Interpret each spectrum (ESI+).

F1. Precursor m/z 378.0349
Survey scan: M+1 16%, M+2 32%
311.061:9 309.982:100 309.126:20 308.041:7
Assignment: Reads as inorganic or metal-containing ion. This scan alone may not settle the call. (p = 0.78). Retention 48.0 min. Energy setting: 35.

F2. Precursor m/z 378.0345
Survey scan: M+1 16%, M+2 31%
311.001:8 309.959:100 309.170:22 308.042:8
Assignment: Reads as inorganic or metal-containing ion. This scan alone may not settle the call. (p = 0.78). Retention 48.2 min. Energy setting: 35.

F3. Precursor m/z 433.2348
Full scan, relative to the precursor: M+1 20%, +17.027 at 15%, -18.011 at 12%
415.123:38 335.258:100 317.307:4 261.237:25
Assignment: Tentative composition C21H38O7P+. This scan alone may not settle the call. (p = 0.71). Retention 47.9 min. Energy setting: 35.
Peaks:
  335.258 C21H35O3+ (H3PO4 lost)

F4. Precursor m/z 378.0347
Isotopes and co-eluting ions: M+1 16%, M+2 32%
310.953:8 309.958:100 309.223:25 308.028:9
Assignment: Reads as inorganic or metal-containing ion. (p = 0.80). Retention 48.2 min. Energy setting: 35.

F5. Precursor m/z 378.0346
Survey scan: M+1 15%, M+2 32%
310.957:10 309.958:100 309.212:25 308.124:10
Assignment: Reads as inorganic or metal-containing ion. (p = 0.80). Retention 48.1 min. Energy setting: 35.

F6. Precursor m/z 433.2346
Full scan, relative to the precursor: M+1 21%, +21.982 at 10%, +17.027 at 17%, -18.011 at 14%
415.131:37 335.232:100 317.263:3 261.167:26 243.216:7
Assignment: Tentative composition C21H38O7P+. This scan alone may not settle the call. (p = 0.71). Retention 47.9 min. Energy setting: 35.
Peaks:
  335.232 C17H36O4P+ (C4H2O3 lost)

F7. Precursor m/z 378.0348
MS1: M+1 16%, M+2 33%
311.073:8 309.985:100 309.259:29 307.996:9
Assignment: Reads as inorganic or metal-containing ion. This scan alone may not settle the call. (p = 0.78). Retention 48.0 min. Energy setting: 35.

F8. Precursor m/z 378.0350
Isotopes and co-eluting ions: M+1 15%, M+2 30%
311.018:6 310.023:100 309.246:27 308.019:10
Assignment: Reads as inorganic or metal-containing ion. This scan alone may not settle the call. (p = 0.78). Retention 48.1 min. Energy setting: 35.

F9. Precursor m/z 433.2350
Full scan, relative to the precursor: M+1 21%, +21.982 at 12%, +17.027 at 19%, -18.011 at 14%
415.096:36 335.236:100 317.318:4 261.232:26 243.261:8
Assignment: Tentative composition C21H38O7P+. This scan alone may not settle the call. (p = 0.71). Retention 48.0 min. Energy setting: 35.
Peaks:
  335.236 C17H36O4P+ (C4H2O3 lost)

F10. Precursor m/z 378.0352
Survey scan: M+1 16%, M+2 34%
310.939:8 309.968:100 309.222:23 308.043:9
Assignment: Reads as inorganic or metal-containing ion. This scan alone may not settle the call. (p = 0.78). Retention 48.1 min. Energy setting: 35.

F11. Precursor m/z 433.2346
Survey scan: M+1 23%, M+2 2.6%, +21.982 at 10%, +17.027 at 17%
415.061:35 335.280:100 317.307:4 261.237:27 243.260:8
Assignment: Tentative composition C21H38O7P+. This scan alone may not settle the call. Some main peaks are unassigned, so the spectrum may be mixed. Retention 47.8 min. Energy setting: 35.

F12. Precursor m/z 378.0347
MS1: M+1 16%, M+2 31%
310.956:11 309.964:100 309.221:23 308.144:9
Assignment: Reads as inorganic or metal-containing ion. (p = 0.80). Retention 48.1 min. Energy setting: 35.

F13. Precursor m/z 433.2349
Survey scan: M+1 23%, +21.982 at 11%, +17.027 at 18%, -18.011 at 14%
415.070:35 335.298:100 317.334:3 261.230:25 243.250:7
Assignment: Tentative composition C21H38O7P+. This scan alone may not settle the call. Some main peaks are unassigned, so the spectrum may be mixed. Retention 47.9 min. Energy setting: 35.

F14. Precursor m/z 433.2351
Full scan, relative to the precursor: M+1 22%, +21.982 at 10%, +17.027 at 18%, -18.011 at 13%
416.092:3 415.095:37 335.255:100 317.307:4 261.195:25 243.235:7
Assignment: Tentative composition C21H38O7P+. This scan alone may not settle the call. (p = 0.71). Retention 48.1 min. Energy setting: 35.
Peaks:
  335.255 C21H35O3+ (H3PO4 lost)

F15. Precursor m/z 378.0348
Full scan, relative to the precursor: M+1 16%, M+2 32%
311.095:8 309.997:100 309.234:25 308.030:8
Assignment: Reads as inorganic or metal-containing ion. This scan alone may not settle the call. (p = 0.78). Retention 47.9 min. Energy setting: 35.

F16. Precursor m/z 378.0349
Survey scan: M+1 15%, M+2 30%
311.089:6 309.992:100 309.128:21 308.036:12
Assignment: Reads as inorganic or metal-containing ion. This scan alone may not settle the call. (p = 0.78). Retention 48.0 min. Energy setting: 35.

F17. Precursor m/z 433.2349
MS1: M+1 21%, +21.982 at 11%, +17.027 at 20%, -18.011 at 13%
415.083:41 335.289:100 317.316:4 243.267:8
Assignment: Tentative composition C21H38O7P+. This scan alone may not settle the call. Some main peaks are unassigned, so the spectrum may be mixed. Retention 48.0 min. Energy setting: 35.

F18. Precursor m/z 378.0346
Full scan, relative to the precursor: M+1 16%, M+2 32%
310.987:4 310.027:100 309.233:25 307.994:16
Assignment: Reads as inorganic or metal-containing ion. This scan alone may not settle the call. (p = 0.78). Retention 48.2 min. Energy setting: 35.

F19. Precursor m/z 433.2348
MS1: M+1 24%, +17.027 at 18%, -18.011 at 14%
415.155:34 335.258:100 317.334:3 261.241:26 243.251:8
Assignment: Tentative composition C21H38O7P+. This scan alone may not settle the call. (p = 0.71). Retention 48.0 min. Energy setting: 35.
Peaks:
  261.241 C15H33O3+
  335.258 C21H35O3+ (H3PO4 lost)

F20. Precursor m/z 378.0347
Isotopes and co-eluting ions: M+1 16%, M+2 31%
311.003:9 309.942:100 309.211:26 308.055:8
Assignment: Reads as inorganic or metal-containing ion. (p = 0.80). Retention 47.9 min. Energy setting: 35.

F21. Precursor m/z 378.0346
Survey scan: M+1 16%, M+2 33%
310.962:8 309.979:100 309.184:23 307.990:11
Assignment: Reads as inorganic or metal-containing ion. This scan alone may not settle the call. (p = 0.78). Retention 47.8 min. Energy setting: 35.

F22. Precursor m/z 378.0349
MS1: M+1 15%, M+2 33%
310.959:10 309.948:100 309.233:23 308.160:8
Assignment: Reads as inorganic or metal-containing ion. This scan alone may not settle the call. (p = 0.78). Retention 47.9 min. Energy setting: 35.

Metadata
Listed for the study as a whole: Jatropha curcas, blank sample
Mass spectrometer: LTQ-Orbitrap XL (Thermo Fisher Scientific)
Run details: tissue: fruit; organism: Jatropha curcas; dev stage: stage 1 (female flower-buds); isolate: KDRI2022_SE15_JC0001
Study: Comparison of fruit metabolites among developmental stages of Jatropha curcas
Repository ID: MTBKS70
